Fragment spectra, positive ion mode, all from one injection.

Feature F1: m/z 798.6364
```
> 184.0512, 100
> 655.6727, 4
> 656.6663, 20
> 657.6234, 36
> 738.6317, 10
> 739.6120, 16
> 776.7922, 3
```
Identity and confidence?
Best ion formula, uncertain: C46H89NO7P+. Retention 1348 s.

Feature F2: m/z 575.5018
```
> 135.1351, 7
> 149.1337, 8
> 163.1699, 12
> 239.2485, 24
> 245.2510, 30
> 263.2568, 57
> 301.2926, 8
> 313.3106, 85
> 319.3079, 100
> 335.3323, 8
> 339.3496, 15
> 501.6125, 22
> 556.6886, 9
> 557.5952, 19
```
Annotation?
Best ion formula, uncertain: C37H67O4+. A better scan would help confirm this. Retention 1349 s.

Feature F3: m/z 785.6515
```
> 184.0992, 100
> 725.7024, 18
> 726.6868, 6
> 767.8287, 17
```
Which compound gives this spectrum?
A weak lead: SM 40:2;O2, C45H89N2O6P, [M+H]+. A better scan would help confirm this. Retention 1351 s.
Peak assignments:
- 184.0992 C12H12N2+•

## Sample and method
Source: Homo sapiens
Instrument: LTQ Velos ETD
Sample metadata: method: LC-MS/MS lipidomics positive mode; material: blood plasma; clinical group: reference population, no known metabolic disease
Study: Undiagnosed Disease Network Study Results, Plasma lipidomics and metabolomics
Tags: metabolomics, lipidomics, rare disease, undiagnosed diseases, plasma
